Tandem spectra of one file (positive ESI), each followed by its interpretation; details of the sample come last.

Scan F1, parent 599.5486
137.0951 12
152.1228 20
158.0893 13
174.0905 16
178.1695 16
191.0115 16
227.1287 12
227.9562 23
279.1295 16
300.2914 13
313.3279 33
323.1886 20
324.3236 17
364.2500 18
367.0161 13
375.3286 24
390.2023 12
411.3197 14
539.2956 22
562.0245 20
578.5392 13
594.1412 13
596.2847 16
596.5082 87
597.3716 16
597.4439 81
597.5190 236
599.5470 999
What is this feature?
Ion formula probably C37H72N2NaO2+. This ion alone may not settle the call. Eluted at 818 s.

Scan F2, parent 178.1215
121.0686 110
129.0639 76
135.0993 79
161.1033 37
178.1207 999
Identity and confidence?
Ion formula probably C11H16NO+. Eluted at 818 s.

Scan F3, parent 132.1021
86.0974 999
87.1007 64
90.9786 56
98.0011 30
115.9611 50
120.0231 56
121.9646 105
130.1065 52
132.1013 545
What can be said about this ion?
Ion formula C6H14NO2+; adduct and structure open. A better scan would help confirm this. Eluted at 822 s.

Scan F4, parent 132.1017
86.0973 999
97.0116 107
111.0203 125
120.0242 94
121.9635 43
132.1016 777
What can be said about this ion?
Ion formula probably C6H14NO2+. A better scan would help confirm this. Eluted at 824 s.

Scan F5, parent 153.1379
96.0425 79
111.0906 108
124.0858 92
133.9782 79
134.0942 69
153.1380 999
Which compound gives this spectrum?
Ion formula C9H17N2+; adduct and structure open. Eluted at 824 s.

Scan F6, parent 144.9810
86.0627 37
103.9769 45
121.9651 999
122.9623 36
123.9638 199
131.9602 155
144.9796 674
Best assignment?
Likely inorganic or metal-containing ion. Eluted at 829 s.

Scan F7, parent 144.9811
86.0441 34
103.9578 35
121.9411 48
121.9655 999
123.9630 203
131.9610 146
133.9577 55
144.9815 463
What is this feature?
Likely inorganic or metal-containing ion. Eluted at 830 s.

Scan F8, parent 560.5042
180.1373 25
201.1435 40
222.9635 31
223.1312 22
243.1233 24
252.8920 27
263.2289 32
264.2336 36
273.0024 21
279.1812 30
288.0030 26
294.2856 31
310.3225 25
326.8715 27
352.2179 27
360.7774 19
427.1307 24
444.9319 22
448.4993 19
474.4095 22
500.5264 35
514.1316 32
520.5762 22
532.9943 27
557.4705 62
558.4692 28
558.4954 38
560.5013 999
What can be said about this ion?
Ion formula probably C36H66NO3+. A better scan would help confirm this. Eluted at 831 s.

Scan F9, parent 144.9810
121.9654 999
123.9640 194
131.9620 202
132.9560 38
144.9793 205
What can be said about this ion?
Likely inorganic or metal-containing ion. Eluted at 832 s.

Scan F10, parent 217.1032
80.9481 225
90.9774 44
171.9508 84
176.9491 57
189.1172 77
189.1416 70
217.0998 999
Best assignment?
Likely inorganic or metal-containing ion. A better scan would help confirm this. Eluted at 836 s.

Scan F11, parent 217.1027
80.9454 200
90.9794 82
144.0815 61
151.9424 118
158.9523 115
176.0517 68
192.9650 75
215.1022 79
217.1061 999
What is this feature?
Likely inorganic or metal-containing ion. A better scan would help confirm this. Eluted at 838 s.

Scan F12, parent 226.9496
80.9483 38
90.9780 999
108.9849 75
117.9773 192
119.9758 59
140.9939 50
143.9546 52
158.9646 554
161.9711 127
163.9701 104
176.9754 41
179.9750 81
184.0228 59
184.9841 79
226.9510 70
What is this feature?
Likely inorganic or metal-containing ion. Eluted at 845 s.

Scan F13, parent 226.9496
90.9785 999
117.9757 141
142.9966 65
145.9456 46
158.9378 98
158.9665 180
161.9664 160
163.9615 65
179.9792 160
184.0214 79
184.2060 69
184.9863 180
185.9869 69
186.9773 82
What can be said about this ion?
Likely inorganic or metal-containing ion. Eluted at 846 s.

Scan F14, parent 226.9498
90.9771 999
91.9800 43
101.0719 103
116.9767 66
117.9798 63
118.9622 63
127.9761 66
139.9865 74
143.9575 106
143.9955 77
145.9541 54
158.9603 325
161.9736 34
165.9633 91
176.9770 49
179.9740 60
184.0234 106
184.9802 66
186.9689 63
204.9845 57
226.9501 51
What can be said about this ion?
Likely salt cluster ion: C3HO4F3Na3+. Eluted at 847 s.

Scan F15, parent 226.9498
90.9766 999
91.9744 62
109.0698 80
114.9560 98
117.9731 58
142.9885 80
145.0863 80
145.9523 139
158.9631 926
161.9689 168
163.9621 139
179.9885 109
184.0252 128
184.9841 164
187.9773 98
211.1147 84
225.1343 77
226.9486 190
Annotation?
Likely inorganic or metal-containing ion. Eluted at 848 s.

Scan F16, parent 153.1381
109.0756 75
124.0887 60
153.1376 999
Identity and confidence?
Ion formula probably C9H17N2+. A better scan would help confirm this. Eluted at 854 s.
Peaks: m/z 153.1376 C9H17N2+ (precursor); m/z 109.0756 C6H9N2+ loss of C3H8

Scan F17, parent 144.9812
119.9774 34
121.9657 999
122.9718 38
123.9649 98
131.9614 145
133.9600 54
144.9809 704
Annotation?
Likely inorganic or metal-containing ion. Eluted at 861 s.

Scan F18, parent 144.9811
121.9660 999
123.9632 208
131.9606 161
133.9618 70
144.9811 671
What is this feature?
Likely inorganic or metal-containing ion. Eluted at 863 s.

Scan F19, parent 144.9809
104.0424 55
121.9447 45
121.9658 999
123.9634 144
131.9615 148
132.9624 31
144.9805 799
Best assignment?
Likely inorganic or metal-containing ion. Eluted at 864 s.

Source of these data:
Organism or sample type: Mus musculus
Acquired on: maXis
Study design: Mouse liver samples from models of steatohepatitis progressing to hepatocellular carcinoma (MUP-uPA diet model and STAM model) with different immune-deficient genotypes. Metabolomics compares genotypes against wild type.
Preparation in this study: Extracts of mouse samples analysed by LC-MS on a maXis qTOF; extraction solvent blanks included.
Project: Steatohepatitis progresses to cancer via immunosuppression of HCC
Tags: HCC, NAFLD, NASH
